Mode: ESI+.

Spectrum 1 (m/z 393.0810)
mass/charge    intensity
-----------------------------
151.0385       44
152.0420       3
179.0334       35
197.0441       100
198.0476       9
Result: Ion formula probably C18H17O10+. Estimated probability 0.79. Retention 1.6 min.

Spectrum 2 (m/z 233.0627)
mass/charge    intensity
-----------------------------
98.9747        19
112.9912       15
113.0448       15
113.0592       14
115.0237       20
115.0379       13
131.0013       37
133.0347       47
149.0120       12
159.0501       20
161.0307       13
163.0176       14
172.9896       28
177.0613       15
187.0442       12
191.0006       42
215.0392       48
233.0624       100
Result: No confident match or formula. Retention 0.6 min.

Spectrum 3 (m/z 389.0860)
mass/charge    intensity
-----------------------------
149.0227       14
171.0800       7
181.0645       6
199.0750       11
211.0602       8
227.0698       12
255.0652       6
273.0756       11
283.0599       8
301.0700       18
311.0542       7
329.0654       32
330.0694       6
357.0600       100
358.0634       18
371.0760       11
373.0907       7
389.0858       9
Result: C19H17O9+; most likely C19H16O9 as [M+H]+. No structure assigned. Estimated probability 0.88. Retention 1.5 min.

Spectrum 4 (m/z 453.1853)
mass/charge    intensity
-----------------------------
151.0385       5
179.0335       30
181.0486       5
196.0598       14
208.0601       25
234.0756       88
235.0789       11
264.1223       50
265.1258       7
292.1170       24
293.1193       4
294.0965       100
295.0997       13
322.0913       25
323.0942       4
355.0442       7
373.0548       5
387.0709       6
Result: C21H29N2O9+; most likely C21H28N2O9 as [M+H]+. No structure assigned. A better scan would help confirm this. Estimated probability 0.74. Retention 3.0 min.

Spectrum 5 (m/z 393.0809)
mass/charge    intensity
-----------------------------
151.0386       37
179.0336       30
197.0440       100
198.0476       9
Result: Ion formula probably C18H17O10+. Estimated probability 0.79. Retention 1.6 min.

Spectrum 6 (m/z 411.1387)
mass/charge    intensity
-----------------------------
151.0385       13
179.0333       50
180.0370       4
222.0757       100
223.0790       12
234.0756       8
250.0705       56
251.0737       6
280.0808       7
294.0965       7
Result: C18H23N2O9+; most likely C18H22N2O9 as [M+H]+. No structure assigned. A better scan would help confirm this. Estimated probability 0.75. Retention 2.0 min.

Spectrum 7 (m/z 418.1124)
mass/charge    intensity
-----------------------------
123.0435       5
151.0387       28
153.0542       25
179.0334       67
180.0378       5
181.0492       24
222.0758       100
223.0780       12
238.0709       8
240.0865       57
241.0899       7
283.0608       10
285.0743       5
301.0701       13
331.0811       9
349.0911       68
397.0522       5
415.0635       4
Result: Probably not a sample metabolite as such: calcium adduct ion, CaC14H24N3O9+. Estimated probability 0.59. Retention 1.2 min.

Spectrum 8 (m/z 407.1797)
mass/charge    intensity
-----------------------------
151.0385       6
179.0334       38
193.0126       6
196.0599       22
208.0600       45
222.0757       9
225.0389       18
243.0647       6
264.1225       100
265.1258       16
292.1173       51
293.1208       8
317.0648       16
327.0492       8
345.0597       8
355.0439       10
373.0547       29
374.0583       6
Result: Likely metal adduct ion. Estimated probability 0.62. Retention 3.1 min.

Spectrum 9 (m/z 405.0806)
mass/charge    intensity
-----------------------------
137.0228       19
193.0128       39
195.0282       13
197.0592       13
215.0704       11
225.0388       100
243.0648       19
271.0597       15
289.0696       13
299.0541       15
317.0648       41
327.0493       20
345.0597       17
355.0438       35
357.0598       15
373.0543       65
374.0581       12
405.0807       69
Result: C19H17O10+; most likely C19H16O10 as [M+H]+. No structure assigned. Estimated probability 0.87. Retention 2.7 min.

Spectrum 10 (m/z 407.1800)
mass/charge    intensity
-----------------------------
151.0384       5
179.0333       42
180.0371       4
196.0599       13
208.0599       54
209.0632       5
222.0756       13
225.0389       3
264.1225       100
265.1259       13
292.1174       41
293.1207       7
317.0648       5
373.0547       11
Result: Likely metal adduct ion. Estimated probability 0.62. Retention 3.1 min.

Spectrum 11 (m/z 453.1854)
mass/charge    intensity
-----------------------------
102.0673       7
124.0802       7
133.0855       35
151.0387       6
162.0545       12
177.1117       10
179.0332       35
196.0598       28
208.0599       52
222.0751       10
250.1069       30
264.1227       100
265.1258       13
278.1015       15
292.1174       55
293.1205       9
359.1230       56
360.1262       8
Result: C21H29N2O9+; most likely C21H28N2O9 as [M+H]+. No structure assigned. Estimated probability 0.80. Retention 3.2 min.

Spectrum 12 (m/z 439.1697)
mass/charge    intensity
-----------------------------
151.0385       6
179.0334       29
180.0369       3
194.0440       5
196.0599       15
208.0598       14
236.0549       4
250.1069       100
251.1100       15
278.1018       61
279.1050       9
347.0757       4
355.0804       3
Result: Ion formula probably C20H27N2O9+. A better scan would help confirm this. Estimated probability 0.72. Retention 2.6 min.

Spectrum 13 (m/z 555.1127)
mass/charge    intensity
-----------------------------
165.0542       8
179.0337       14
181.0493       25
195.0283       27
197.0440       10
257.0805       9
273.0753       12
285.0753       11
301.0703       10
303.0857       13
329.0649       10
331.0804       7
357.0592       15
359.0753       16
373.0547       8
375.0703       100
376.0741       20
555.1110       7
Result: Formula candidates: C27H23O13+ 0.83. Retention 2.1 min.

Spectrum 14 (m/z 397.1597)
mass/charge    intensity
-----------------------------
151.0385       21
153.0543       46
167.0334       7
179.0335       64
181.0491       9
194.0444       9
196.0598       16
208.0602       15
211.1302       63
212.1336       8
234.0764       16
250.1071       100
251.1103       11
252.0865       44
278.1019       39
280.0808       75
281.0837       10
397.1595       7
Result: C18H25N2O8+; most likely C18H24N2O8 as [M+H]+. No structure assigned. Estimated probability 0.83. Retention 2.2 min.

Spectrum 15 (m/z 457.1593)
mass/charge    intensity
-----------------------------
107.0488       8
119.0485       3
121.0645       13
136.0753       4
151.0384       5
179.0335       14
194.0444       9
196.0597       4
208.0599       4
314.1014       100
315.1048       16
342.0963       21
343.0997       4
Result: Low-mass fragments fit 121.0645 C8H9O+, 107.0488 C7H7O+. Retention 2.5 min.

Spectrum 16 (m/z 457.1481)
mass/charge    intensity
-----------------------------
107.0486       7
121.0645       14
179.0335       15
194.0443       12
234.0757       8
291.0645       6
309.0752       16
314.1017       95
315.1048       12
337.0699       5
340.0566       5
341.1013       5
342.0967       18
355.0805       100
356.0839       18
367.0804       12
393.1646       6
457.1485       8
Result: C24H25O9+; most likely C24H24O9 as [M+H]+. No structure assigned. Estimated probability 0.76. Retention 2.8 min.

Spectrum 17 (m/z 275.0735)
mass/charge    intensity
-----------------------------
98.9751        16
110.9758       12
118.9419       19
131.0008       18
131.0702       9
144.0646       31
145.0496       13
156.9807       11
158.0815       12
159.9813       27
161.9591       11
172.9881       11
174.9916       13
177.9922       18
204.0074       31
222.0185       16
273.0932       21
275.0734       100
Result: Low-mass fragments fit 144.0646 C6H10NO3+, 131.0702 C6H11O3+. Retention 0.6 min.

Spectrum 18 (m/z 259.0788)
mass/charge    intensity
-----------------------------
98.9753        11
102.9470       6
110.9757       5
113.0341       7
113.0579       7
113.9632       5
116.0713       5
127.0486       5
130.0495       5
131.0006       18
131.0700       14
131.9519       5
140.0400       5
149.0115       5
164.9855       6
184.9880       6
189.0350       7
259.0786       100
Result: Low-mass fragments fit 131.0700 C6H11O3+, 130.0495 C5H8NO3+, 113.0341 C4H5N2O2+. Retention 0.6 min.

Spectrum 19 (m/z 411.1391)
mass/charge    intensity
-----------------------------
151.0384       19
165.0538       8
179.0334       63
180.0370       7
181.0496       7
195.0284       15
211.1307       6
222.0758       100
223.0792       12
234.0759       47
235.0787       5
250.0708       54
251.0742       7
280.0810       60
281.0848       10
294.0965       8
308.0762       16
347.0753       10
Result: Ion formula probably C18H23N2O9+. A better scan would help confirm this. Estimated probability 0.65. Retention 2.1 min.

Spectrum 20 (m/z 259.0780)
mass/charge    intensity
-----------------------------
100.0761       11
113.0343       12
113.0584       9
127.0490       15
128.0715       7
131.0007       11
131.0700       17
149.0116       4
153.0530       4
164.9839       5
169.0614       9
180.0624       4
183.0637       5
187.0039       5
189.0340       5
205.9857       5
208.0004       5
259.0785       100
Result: Low-mass fragments fit 131.0700 C6H11O3+, 113.0343 C4H5N2O2+. Retention 0.6 min.

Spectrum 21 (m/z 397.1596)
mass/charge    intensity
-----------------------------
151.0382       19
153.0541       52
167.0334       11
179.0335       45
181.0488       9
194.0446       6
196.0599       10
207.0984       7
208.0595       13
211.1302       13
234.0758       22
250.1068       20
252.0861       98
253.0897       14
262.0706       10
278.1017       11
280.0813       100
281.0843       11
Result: C18H25N2O8+; most likely C18H24N2O8 as [M+H]+. No structure assigned. Estimated probability 0.84. Retention 2.3 min.

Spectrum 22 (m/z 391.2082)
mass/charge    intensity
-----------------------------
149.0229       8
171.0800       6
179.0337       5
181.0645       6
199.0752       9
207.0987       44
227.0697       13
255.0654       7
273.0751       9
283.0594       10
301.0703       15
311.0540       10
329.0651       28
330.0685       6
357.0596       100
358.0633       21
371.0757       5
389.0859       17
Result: Composition C20H32NaO6+; not identified further. Much of the strong signal is not assigned to this ion. Retention 2.2 min.

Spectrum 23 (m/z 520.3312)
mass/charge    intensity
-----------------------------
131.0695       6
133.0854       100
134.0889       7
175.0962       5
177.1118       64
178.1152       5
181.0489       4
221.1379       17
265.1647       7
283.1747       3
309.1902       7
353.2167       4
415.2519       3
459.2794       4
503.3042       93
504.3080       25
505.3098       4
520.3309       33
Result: [M+NH4]+ of C22H46O12, probably undecaethylene glycol, OCCOCCOCCOCCOCCOCCOCCOCCOCCOCCOCCO. Class: Organooxygen compounds. Estimated probability 0.83. Retention 2.4 min.
Chance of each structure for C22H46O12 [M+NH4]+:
- undecaethylene glycol, OCCOCCOCCOCCOCCOCCOCCOCCOCCOCCOCCO (83%)
- something else (17%)

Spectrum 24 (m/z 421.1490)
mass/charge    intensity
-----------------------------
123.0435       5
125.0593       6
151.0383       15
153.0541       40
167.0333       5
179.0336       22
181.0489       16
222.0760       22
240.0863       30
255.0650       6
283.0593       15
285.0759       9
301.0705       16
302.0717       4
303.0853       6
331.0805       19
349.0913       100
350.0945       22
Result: Formula candidates: C22H21N4O5+ 0.49. Low-mass fragments fit 153.0541 C8H9O3+, 125.0593 C7H9O2+. Retention 1.1 min.

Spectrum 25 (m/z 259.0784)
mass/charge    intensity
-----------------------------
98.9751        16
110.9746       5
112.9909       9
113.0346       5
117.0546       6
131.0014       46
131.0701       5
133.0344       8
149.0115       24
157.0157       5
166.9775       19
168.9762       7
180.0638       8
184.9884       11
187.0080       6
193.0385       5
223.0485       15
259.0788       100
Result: Low-mass fragments fit 131.0701 C6H11O3+, 117.0546 C5H9O3+, 113.0346 C4H5N2O2+. Retention 0.5 min.

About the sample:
Source given for the study: culture-fungus
Instrument: maXis
Study design: A deep-sea marine fungus from Antarctic trench sediment was grown on rice medium and extracted with methanol. The extract was separated by vacuum liquid chromatography into fractions, which were analysed by LC-MS.
Run details: medium: rice; method: maXis QTOF LC-MS; material: fungal culture extract on rice medium
Project: Deep Sea Marine Fungus VLC Fractions
